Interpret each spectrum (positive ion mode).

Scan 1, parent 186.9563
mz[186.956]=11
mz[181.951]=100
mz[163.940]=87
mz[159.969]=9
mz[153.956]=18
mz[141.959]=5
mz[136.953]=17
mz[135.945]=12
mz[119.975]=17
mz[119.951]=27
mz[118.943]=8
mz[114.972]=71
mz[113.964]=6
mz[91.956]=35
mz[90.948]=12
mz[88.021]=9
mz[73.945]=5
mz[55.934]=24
Likely inorganic or metal-containing ion. (p = 0.80). RT 129 s.

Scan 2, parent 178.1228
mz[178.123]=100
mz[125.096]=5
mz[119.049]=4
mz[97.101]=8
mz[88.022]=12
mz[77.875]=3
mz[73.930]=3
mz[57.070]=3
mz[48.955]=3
Tentative composition C11H16NO+. RT 129 s.

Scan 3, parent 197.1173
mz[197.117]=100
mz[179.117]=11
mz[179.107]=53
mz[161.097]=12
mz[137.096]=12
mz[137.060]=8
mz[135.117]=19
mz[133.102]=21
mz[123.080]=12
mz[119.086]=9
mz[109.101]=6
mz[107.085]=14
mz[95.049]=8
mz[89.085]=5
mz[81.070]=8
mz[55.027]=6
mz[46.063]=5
[M+H]+ of C11H16O3; best candidate, uncertain: Loliolide, CC1(C)CC(O)CC2(C)OC(=O)C=C12. Class: Benzofurans. (p = 0.62). RT 129 s.
Peak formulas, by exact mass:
  81.070 C6H9+
  95.049 C6H7O+
  107.085 C8H11+ (loss of C3H6O3)
  109.101 C8H13+ (loss of C3H4O3)
  119.086 C9H11+ (loss of C2H6O3)
  123.080 C8H11O+ (loss of C3H6O2)
  133.102 C10H13+ (loss of CH2O2 + H2O)
  135.117 C10H15+ (loss of CH2O3)
  137.060 C8H9O2+ (loss of C3H8O)
  137.096 C9H13O+ (loss of C2H4O2)
  161.097 C11H13O+ (loss of 2 H2O)
  179.107 C11H15O2+ (loss of H2O)
  197.117 precursor
Ranked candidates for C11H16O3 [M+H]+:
  0.62 Loliolide, CC1(C)CC(O)CC2(C)OC(=O)C=C12
  0.38 something else

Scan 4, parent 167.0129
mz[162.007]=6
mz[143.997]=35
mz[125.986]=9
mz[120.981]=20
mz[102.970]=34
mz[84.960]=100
Likely inorganic or metal-containing ion. (p = 0.80). RT 130 s.

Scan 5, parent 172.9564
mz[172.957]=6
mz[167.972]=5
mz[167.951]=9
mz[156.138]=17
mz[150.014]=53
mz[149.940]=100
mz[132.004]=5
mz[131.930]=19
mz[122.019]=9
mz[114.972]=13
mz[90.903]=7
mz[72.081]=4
Likely inorganic or metal-containing ion. (p = 0.80). RT 130 s.

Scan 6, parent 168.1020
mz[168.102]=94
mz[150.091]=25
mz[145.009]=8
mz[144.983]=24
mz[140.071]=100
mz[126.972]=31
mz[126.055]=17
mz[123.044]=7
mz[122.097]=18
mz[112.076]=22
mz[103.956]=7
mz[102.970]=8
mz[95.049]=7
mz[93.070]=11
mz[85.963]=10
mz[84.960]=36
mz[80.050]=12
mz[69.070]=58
[M+H]+ of C9H13NO2; probably pyrithyldione, CCC1(CC)C(=O)C=CN=C1O or a near isomer. (p = 0.90). RT 131 s.
Peak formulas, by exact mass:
  69.070 C5H9+ (loss of C4H5NO2)
  80.050 C5H6N+ (loss of C4H8O2)
  93.070 C7H9+ (loss of C2H5NO2)
  95.049 C6H7O+ (loss of C3H7NO)
  112.076 C6H10NO+ (loss of C3H4O)
  122.097 C8H12N+ (loss of CH2O2)
  123.044 C7H7O2+ (loss of C2H7N)
  126.055 C6H8NO2+ (loss of C3H6)
  140.071 C7H10NO2+ (loss of C2H4)
  150.091 C9H12NO+ (loss of H2O)
  168.102 precursor
Ranked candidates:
  0.28 pyrithyldione, CCC1(CC)C(=O)C=CN=C1O as [M+H]+
  0.06 Ecgonine, CN1C2CCC1C(C(=O)O)C(O)C2 as [M+H-H2O]+
  0.05 1,4-diethyl-6-hydroxypyridin-2-one, CCc1cc(O)n(CC)c(=O)c1 as [M+H]+
  0.61 something else

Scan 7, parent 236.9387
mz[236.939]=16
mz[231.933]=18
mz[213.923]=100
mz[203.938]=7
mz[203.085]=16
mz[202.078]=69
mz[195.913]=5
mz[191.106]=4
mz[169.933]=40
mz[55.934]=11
Likely inorganic or metal-containing ion. (p = 0.80). RT 131 s.

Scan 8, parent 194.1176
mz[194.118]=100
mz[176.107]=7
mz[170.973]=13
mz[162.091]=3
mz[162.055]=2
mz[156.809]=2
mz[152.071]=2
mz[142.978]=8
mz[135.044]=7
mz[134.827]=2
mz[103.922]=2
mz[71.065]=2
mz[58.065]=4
C11H16NO2+; most likely C11H15NO2 as [M+H]+. No structure assigned. RT 132 s.

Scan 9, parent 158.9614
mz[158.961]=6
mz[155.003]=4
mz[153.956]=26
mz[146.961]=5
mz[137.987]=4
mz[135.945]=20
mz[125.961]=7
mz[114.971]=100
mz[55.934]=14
Likely inorganic or metal-containing ion. (p = 0.80). RT 132 s.

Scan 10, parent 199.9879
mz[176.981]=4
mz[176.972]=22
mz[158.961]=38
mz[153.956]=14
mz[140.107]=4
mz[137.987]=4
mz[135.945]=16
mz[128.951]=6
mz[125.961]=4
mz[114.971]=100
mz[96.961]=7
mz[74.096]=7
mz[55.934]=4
Likely inorganic or metal-containing ion. (p = 0.80). RT 132 s.

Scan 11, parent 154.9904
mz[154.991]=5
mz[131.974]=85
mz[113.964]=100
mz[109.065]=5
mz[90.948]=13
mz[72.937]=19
Likely inorganic or metal-containing ion. (p = 0.80). RT 132 s.

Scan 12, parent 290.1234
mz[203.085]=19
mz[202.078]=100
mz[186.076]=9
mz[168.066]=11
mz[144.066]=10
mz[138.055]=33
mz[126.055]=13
Ion formula C12H20NO7+; adduct and structure open. This scan alone may not settle the call. Much of the strong signal is not assigned to this ion. RT 133 s.

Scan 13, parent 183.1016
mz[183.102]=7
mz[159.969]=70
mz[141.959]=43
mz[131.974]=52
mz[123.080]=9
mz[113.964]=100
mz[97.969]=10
Tentative composition C10H15O3+. This spectrum alone may not be enough to confirm it. Much of the strong signal is not assigned to this ion. RT 134 s.

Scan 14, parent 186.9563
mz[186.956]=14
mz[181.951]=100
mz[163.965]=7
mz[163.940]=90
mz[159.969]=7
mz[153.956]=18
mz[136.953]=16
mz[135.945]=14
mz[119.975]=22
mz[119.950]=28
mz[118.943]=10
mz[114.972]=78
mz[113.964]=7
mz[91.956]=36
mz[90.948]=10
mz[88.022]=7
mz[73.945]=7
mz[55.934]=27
Likely inorganic or metal-containing ion. (p = 0.80). RT 135 s.

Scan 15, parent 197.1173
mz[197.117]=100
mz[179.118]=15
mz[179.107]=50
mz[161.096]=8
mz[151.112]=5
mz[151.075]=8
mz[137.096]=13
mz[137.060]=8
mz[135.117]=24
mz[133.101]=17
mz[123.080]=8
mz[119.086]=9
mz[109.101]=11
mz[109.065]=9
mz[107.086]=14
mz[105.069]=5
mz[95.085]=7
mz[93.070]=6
[M+H]+ of C11H16O3; best candidate, uncertain: Loliolide, CC1(C)CC(O)CC2(C)OC(=O)C=C12. (p = 0.63). RT 135 s.
Peak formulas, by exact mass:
  93.070 C7H9+
  95.085 C7H11+
  105.069 C8H9+ (loss of C3H8O3)
  107.086 C8H11+ (loss of C3H6O3)
  109.065 C7H9O+ (loss of C4H8O2)
  109.101 C8H13+ (loss of C3H4O3)
  119.086 C9H11+ (loss of C2H6O3)
  123.080 C8H11O+ (loss of C3H6O2)
  133.101 C10H13+ (loss of CH2O2 + H2O)
  135.117 C10H15+ (loss of CH2O3)
  137.060 C8H9O2+ (loss of C3H8O)
  137.096 C9H13O+ (loss of C2H4O2)
  151.075 C9H11O2+ (loss of C2H6O)
  151.112 C10H15O+ (loss of CH2O2)
  161.096 C11H13O+ (loss of 2 H2O)
  179.107 C11H15O2+ (loss of H2O)
  197.117 precursor
Ranked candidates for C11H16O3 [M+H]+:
  0.63 Loliolide, CC1(C)CC(O)CC2(C)OC(=O)C=C12
  0.37 something else

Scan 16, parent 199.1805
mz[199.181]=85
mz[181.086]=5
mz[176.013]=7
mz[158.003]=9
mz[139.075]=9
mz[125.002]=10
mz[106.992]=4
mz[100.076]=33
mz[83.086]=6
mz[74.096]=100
Tentatively 3-cyclohexyl-1,1-diethylurea, CCN(CC)C(=O)NC1CCCCC1 or a related isomer (C11H22N2O, [M+H]+). Class: Organic carbonic acids and derivatives. (p = 0.50). RT 136 s.
Peak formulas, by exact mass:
  74.096 C4H12N+
  83.086 C6H11+
  100.076 C5H10NO+ (loss of C6H13N)
  199.181 precursor
Ranked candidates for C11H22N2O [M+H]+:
  0.47 3-cyclohexyl-1,1-diethylurea, CCN(CC)C(=O)NC1CCCCC1
  0.53 something else

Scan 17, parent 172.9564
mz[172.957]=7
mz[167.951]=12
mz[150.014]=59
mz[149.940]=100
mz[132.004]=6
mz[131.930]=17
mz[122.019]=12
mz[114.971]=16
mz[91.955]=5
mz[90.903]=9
Likely inorganic or metal-containing ion. (p = 0.80). RT 136 s.

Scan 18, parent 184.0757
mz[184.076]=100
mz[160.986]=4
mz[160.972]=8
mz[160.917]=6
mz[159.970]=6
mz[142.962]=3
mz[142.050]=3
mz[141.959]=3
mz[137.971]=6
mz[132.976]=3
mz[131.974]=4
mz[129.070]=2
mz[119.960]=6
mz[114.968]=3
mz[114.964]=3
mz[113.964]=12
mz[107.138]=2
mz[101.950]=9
Likely inorganic or metal-containing ion. (p = 0.80). RT 137 s.

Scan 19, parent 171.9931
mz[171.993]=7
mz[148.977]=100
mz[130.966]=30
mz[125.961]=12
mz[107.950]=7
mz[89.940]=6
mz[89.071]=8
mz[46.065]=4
Likely inorganic or metal-containing ion. (p = 0.80). RT 137 s.

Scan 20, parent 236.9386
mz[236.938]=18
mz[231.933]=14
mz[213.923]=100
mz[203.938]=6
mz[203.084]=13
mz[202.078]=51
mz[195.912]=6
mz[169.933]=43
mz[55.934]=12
Likely inorganic or metal-containing ion. (p = 0.80). RT 138 s.

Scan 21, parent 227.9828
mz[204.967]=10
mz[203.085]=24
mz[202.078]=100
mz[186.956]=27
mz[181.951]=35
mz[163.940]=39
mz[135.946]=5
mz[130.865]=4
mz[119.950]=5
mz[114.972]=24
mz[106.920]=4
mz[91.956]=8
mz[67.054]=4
Likely inorganic or metal-containing ion. (p = 0.80). RT 138 s.

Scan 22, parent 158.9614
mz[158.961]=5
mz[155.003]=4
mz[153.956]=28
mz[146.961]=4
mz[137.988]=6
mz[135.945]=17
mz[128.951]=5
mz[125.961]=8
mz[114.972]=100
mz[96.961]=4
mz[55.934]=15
Likely inorganic or metal-containing ion. (p = 0.80). RT 138 s.

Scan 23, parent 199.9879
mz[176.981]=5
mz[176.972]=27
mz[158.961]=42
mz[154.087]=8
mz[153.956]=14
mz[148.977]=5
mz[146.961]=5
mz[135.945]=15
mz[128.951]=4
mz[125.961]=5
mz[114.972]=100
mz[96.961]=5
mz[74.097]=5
Likely inorganic or metal-containing ion. (p = 0.80). RT 138 s.

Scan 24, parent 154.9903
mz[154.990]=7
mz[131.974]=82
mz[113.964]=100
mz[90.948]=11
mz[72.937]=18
Likely inorganic or metal-containing ion. (p = 0.80). RT 138 s.

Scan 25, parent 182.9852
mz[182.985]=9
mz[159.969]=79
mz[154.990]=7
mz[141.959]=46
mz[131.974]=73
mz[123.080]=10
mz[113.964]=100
Likely inorganic or metal-containing ion. (p = 0.80). RT 139 s.

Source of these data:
Listed for the study as a whole: Synechococcus, environmental samples
Instrument: Orbitrap Exploris 480
Preparation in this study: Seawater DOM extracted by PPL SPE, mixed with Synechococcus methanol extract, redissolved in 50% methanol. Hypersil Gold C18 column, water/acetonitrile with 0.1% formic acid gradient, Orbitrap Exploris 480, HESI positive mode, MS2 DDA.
Material: algal extract only
Method: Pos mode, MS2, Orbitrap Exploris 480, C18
Data set: DOM Interlab Ring Trial LCMS - Lab 26
Tags: LCMS, DOM, Algal, Interlab
MassIVE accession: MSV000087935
